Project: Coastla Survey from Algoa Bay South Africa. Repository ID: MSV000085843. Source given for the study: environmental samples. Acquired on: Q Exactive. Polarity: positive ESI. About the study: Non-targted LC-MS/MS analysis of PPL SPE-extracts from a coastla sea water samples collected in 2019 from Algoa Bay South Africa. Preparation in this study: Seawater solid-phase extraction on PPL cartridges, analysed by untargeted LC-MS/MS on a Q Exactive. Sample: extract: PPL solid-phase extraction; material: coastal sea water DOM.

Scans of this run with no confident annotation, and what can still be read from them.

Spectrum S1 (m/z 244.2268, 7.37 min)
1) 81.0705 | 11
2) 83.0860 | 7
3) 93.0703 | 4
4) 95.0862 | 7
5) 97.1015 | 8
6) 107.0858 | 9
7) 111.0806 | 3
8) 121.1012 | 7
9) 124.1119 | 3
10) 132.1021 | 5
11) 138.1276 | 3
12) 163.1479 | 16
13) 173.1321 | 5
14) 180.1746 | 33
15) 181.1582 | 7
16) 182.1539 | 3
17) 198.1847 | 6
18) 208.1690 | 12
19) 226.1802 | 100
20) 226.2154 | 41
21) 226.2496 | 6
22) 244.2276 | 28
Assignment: Ion C14H30NO2+, likely [M+H]+ of C14H29NO2; structure open.

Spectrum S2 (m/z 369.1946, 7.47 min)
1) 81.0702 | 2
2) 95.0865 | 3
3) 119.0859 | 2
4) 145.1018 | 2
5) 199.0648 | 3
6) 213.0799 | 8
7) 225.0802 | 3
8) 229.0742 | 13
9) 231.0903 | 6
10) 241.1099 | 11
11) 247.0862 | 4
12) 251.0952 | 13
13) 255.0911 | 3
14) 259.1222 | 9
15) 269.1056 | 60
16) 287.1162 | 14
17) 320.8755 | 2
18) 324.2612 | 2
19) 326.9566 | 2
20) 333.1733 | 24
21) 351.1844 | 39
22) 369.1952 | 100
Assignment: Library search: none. No confident formula. Losses from the precursor: H2O to 351.1844, 2 H2O to 333.1733.

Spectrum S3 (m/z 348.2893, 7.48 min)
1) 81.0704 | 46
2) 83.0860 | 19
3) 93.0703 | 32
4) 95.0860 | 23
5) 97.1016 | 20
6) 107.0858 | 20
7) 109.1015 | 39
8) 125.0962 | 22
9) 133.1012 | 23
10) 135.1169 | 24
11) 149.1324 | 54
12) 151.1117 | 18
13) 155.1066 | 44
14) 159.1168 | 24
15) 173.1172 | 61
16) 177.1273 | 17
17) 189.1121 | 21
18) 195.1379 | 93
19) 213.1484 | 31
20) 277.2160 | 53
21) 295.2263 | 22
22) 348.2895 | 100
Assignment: Best ion formula, uncertain: C22H38NO2+.
Annotated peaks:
- 81.0704: C6H9+
- 83.0860: C6H11+
- 93.0703: C7H9+
- 95.0860: C7H11+
- 97.1016: C7H13+
- 107.0858: C8H11+
- 109.1015: C8H13+
- 125.0962: C8H13O+
- 133.1012: C10H13+
- 135.1169: C10H15+
- 149.1324: C11H17+ loss of C11H21NO2
- 151.1117: C10H15O+ loss of C12H23NO
- 155.1066: C9H15O2+ loss of C13H23N
- 159.1168: C12H15+ loss of C10H23NO2
- 177.1273: C12H17O+ loss of C10H21NO
- 195.1379: C12H19O2+ loss of C10H19N
- 277.2160: C18H29O2+ loss of C4H9N
- 348.2895: C22H38NO2+ (precursor)

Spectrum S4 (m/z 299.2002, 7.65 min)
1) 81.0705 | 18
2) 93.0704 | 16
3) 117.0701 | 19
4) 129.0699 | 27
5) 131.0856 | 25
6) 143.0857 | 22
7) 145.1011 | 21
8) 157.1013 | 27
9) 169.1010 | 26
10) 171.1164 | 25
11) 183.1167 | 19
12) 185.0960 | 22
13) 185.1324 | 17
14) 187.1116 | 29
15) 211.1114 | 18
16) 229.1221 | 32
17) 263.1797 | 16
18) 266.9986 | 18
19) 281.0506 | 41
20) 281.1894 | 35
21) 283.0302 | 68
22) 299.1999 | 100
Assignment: The ion is C20H27O2+.
Annotated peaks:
- 81.0705: C6H9+
- 93.0704: C7H9+
- 117.0701: C9H9+ loss of C11H18O2
- 129.0699: C10H9+ loss of C10H18O2
- 131.0856: C10H11+ loss of C10H16O2
- 143.0857: C11H11+ loss of C9H16O2
- 145.1011: C11H13+ loss of C9H14O2
- 157.1013: C12H13+ loss of C8H14O2
- 169.1010: C13H13+ loss of C7H14O2
- 171.1164: C13H15+ loss of C7H12O2
- 183.1167: C14H15+ loss of C6H12O2
- 185.0960: C13H13O+ loss of C7H14O
- 185.1324: C14H17+ loss of C6H10O2
- 187.1116: C13H15O+ loss of C7H12O
- 211.1114: C15H15O+ loss of C5H12O
- 229.1221: C15H17O2+ loss of C5H10
- 263.1797: C20H23+ loss of 2 H2O
- 299.1999: C20H27O2+ (precursor)

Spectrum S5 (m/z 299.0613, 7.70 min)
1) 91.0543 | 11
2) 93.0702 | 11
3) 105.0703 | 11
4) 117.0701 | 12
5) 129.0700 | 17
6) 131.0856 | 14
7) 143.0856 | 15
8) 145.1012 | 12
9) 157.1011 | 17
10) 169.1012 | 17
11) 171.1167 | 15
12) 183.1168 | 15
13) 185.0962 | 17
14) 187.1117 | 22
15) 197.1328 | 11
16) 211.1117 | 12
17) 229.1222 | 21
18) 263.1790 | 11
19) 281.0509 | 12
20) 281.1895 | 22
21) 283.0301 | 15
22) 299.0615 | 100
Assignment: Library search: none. No confident formula. Losses from the precursor: H2O to 281.0509. Small ions: 93.0702 C7H9+, 91.0543 C7H7+.

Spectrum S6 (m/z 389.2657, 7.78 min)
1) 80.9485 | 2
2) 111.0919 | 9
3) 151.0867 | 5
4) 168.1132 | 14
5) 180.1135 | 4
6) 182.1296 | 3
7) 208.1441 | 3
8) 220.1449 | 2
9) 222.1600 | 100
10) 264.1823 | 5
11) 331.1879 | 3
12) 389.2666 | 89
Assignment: Best ion formula, uncertain: C20H33N6O2+.
Annotated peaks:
- 111.0919: C6H11N2+
- 151.0867: C8H11N2O+
- 168.1132: C8H14N3O+
- 222.1600: C12H20N3O+ loss of C8H13N3O
- 264.1823: C13H22N5O+ loss of C7H11NO
- 389.2666: C20H33N6O2+ (precursor)

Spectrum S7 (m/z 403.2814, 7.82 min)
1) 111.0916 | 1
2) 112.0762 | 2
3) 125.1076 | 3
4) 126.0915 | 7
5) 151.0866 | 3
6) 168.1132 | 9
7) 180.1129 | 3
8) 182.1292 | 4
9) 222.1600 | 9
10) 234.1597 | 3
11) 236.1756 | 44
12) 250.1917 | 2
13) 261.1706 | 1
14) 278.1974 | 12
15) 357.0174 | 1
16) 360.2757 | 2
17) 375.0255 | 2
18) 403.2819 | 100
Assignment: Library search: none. Ranked ion formulas (unconfirmed): C21H35N6O2+ (score 0.17, explains 94%). Small ions: 168.1132 C8H14N3O+, 151.0866 C8H11N2O+, 126.0915 C7H12NO+, 125.1076 C7H13N2+.

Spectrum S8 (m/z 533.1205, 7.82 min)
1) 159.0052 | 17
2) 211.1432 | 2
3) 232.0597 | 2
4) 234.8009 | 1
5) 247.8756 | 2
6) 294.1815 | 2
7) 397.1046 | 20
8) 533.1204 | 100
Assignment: Best ion formula, uncertain: C30H22NaO8+.
Annotated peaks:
- 159.0052: C7H4NaO3+
- 397.1046: C23H18NaO5+ loss of C7H4O3
- 533.1204: C30H22NaO8+ (precursor)
Chance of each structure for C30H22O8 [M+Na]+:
- O=C1c2ccc(O)cc2OC(c2ccc(O)cc2)C1C1C(=O)c2ccc(O)cc2OC1c1ccc(O)cc1: 0.23
- O=C(C=Cc1ccc2c(c1)C(C(=O)c1ccc(O)cc1O)C(c1ccc(O)cc1)O2)c1ccc(O)cc1O: 0.04
- O=C(C=Cc1ccc(O)cc1)c1ccc2c(c1O)C(C(=O)c1ccc(O)cc1O)C(c1ccc(O)cc1)O2: 0.04
- not listed: 0.69

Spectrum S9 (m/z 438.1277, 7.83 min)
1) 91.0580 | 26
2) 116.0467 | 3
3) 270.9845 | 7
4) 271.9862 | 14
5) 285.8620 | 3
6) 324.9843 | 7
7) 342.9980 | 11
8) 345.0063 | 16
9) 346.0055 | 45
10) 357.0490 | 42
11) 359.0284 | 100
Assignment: Likely siloxane background ion.

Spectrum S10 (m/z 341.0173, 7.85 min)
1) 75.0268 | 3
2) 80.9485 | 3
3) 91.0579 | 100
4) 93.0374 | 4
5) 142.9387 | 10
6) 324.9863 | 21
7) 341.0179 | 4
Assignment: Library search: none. Ranked ion formulas (unconfirmed): C14H14ClN2O2S2+ (score 0.84, explains 67%). Top candidate: [M+H]+ of C14H13ClN2O2S2. If C14H14ClN2O2S2+: assigned ions: 324.9863 C13H10ClN2O2S2+, 142.9387 C2H4ClOS2+, 93.0374 C3H9OS+.

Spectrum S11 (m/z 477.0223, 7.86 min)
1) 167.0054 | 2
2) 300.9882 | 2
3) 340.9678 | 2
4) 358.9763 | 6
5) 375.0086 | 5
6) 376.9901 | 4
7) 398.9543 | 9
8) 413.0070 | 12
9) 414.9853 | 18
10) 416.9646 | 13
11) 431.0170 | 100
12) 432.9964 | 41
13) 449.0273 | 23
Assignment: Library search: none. No confident formula. Losses from the precursor: CO to 449.0273, CH2O2 to 431.0170, CH2O2 + H2O to 413.0070.

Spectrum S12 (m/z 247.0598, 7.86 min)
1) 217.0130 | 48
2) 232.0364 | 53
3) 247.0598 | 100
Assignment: [M+H]+ of C13H10O5, probably Isopimpinellin, COc1c2ccoc2c(OC)c2oc(=O)ccc12.
Annotated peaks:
- 232.0364: C12H8O5+•
- 247.0598: C13H11O5+ (precursor)
Chance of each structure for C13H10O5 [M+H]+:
- Isopimpinellin, COc1c2ccoc2c(OC)c2oc(=O)ccc12: 0.75
- 3,4-dimethoxyfuro[3,2-g]chromen-7-one, COc1coc2cc3oc(=O)ccc3c(OC)c12: 0.03
- 4,9-dimethoxyfuro[3,2-g]chromen-5-one, COc1c2occc2c(OC)c2c(=O)ccoc12: 0.03
- not listed: 0.19

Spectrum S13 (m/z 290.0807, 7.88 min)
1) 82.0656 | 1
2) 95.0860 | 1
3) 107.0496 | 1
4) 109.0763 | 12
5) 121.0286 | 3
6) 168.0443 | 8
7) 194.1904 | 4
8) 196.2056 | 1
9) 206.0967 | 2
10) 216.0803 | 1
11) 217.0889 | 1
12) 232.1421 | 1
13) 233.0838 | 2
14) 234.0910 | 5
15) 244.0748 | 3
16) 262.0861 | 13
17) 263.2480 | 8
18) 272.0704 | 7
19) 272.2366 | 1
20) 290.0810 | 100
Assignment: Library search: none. No confident formula. Losses from the precursor: H2O to 272.0704, CO to 262.0861, CH2O2 to 244.0748. Small ions: 109.0763 C6H9N2+, 107.0496 C7H7O+, 95.0860 C7H11+, 82.0656 C5H8N+.

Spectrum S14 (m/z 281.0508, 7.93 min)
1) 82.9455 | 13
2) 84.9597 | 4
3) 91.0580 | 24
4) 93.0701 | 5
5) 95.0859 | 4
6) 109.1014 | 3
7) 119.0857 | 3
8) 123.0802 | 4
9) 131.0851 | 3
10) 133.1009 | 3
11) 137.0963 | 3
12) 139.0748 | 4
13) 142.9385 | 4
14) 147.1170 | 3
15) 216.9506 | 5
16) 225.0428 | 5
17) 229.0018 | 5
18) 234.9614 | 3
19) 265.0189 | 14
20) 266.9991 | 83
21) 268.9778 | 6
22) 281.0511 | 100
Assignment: Likely siloxane background ion. A better scan would help confirm this.

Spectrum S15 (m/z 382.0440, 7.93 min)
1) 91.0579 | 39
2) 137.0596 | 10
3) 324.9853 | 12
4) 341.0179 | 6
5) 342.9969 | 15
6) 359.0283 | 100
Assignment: Likely siloxane background ion.

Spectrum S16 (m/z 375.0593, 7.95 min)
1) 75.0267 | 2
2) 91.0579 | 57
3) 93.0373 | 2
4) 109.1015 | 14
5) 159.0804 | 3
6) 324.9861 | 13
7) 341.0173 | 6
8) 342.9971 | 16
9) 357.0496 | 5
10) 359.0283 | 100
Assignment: Likely siloxane background ion.

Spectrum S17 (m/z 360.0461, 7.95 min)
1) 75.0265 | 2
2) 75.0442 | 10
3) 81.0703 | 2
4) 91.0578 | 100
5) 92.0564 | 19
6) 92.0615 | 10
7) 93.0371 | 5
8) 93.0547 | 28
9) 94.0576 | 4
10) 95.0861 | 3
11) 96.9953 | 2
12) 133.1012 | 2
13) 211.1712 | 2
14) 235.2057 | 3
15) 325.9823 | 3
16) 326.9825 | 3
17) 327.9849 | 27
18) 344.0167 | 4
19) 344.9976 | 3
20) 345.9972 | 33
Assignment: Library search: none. No confident formula. Small ions: 93.0547 C3H9O3+, 75.0442 C3H7O2+.

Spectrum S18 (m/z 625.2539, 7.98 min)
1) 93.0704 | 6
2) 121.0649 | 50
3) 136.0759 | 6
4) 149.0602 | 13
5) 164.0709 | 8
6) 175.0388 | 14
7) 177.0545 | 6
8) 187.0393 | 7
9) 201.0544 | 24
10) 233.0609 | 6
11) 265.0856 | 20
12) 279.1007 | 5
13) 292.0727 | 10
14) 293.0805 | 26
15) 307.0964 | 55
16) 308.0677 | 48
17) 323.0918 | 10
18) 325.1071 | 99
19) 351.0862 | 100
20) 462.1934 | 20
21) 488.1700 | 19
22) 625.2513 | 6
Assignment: Likely Grossamide or its isomer, COc1cc(C2Oc3c(OC)cc(C=CC(=O)NCCc4ccc(O)cc4)cc3C2C(=O)NCCc2ccc(O)cc2)ccc1O or a close isomer (C36H36N2O8, [M+H]+). Likely class: 2-arylbenzofuran flavonoids.
Annotated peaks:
- 93.0704: C7H9+
- 121.0649: C8H9O+
- 136.0759: C8H10NO+
- 149.0602: C9H9O2+
- 164.0709: C9H10NO2+
- 175.0388: C10H7O3+
- 177.0545: C10H9O3+
- 187.0393: C11H7O3+
- 201.0544: C12H9O3+
- 233.0609: C16H9O2+
- 265.0856: C17H13O3+
- 292.0727: C18H12O4+•
- 293.0805: C18H13O4+
- 307.0964: C19H15O4+
- 308.0677: C18H12O5+•
- 323.0918: C19H15O5+
- 325.1071: C19H17O5+
- 351.0862: C20H15O6+
- 462.1934: C30H26N2O3+•
- 488.1700: C28H26NO7+ loss of C8H11NO
- 625.2513: C36H37N2O8+ (precursor)
Chance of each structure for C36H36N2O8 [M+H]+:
- Grossamide or its isomer, COc1cc(C2Oc3c(OC)cc(C=CC(=O)NCCc4ccc(O)cc4)cc3C2C(=O)NCCc2ccc(O)cc2)ccc1O: 0.36
- COc1cc(C=C(C(=O)NCCc2ccc(O)cc2)C(=Cc2ccc(O)c(OC)c2)C(=O)NCCc2ccc(O)cc2)ccc1O: 0.05
- COc1cc(O)cc(C2Oc3c(OC)cc(C=CC(=O)NCCc4ccc(O)cc4)cc3C2C(=O)NCCc2ccc(O)cc2)c1: 0.03
- not listed: 0.56

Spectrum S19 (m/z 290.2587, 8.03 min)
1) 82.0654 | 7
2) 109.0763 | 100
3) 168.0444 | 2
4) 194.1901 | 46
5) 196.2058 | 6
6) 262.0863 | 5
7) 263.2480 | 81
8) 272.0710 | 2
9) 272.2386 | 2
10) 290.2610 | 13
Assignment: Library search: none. Ranked ion formulas (unconfirmed): C18H32N3+ (score 0.88, explains 72%). Top candidate: [M+H]+ of C18H31N3. If C18H32N3+: peaks explained: 263.2480 C17H31N2+, 196.2058 C13H26N+, 194.1901 C13H24N+, 109.0763 C6H9N2+, 82.0654 C5H8N+. Losses from the precursor: HCN to 263.2480.

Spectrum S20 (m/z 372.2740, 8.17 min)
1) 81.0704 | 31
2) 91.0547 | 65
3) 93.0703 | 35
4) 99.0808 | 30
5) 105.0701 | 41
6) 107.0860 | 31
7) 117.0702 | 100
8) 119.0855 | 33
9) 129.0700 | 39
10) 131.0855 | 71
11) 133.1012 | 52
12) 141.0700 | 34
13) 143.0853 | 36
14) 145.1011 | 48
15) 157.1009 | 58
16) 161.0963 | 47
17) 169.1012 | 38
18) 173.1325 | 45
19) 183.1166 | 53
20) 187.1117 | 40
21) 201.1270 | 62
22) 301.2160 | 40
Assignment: Ion C20H38NO5+, likely [M+NH4]+ of C20H34O5; structure open.
Annotated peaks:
- 81.0704: C6H9+
- 91.0547: C7H7+
- 93.0703: C7H9+
- 99.0808: C6H11O+
- 105.0701: C8H9+
- 107.0860: C8H11+
- 117.0702: C9H9+
- 119.0855: C9H11+
- 129.0700: C10H9+
- 131.0855: C10H11+
- 133.1012: C10H13+
- 141.0700: C11H9+
- 143.0853: C11H11+
- 145.1011: C11H13+
- 157.1009: C12H13+
- 161.0963: C11H13O+
- 169.1012: C13H13+
- 173.1325: C13H17+ loss of C7H21NO5
- 183.1166: C14H15+ loss of C6H23NO5
- 187.1117: C13H15O+ loss of C7H23NO4
- 201.1270: C14H17O+ loss of C6H21NO4
- 301.2160: C20H29O2+ loss of H9NO3
Chance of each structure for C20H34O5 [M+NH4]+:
- 13,14-dihydro-15-keto-PGF2alpha (LMFA03010027), CCCCCC(=O)CCC1C(O)CC(O)C1CC=CCCCC(=O)O: 0.27
- not listed: 0.73

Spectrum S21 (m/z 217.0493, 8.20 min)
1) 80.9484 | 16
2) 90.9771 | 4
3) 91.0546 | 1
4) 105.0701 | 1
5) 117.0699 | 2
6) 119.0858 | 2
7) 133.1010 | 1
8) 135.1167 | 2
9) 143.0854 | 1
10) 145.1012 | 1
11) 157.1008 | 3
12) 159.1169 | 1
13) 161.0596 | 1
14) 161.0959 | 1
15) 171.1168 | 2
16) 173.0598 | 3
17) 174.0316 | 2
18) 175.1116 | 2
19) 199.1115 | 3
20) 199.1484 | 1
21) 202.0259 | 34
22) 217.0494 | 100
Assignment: Tentatively Bergapten, COc1c2ccoc2cc2oc(=O)ccc12 or a related isomer (C12H8O4, [M+H]+).
Annotated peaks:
- 117.0699: C9H9+ loss of C3O4
- 173.0598: C11H9O2+ loss of CO2
- 202.0259: C11H6O4+•
- 217.0494: C12H9O4+ (precursor)
Chance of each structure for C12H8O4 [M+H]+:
- 4-methoxyfuro[2,3-f]chromen-7-one, COc1cc2oc(=O)ccc2c2occc12: 0.14
- Bergapten, COc1c2ccoc2cc2oc(=O)ccc12: 0.12
- Isobergaptene, COc1cc2occc2c2oc(=O)ccc12: 0.12
- 4-methoxyfuro[3,2-g]chromen-5-one, COc1c2ccoc2cc2occc(=O)c12: 0.10
- 4-methoxyfuro[2,3-h]chromen-2-one, COc1cc(=O)oc2c1ccc1occc12: 0.05
- not listed: 0.47

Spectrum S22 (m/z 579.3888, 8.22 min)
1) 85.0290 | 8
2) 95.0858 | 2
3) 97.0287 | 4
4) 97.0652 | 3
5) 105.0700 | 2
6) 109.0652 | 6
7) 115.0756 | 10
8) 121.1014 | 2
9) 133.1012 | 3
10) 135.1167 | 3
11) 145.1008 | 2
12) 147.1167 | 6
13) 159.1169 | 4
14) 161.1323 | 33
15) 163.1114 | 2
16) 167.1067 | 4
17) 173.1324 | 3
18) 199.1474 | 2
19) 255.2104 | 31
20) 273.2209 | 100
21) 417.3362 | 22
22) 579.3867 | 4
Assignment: Tentatively Timosaponin a1, CC1CCC2(OC1)OC1CC3C4CCC5CC(OC6OC(CO)C(O)C(O)C6O)CCC5(C)C4CCC3(C)C1C2C or a related isomer (C33H54O8, [M+H]+).
Annotated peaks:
- 85.0290: C4H5O2+
- 109.0652: C7H9O+
- 115.0756: C6H11O2+
- 147.1167: C11H15+
- 159.1169: C12H15+
- 161.1323: C12H17+
- 167.1067: C10H15O2+
- 255.2104: C19H27+
- 273.2209: C19H29O+
- 417.3362: C27H45O3+ loss of C6H10O5
- 579.3867: C33H55O8+ (precursor)
Chance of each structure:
- Timosaponin a1, CC1CCC2(OC1)OC1CC3C4CCC5CC(OC6OC(CO)C(O)C(O)C6O)CCC5(C)C4CCC3(C)C1C2C as [M+H]+: 0.50
- Asparagoside B, CC(CCC1(O)OC2CC3C4CCC5CC(O)CCC5(C)C4CCC3(C)C2C1C)COC1OC(CO)C(O)C(O)C1O as [M+H-H2O]+: 0.05
- CC1CCC2(OC1)OC1CC3C4CCC5CC(OC(O)C(O)=C(O)C(O)CCO)CCC5(C)C4CCC3(C)C1C2C as [M+H]+: 0.03
- not listed: 0.42
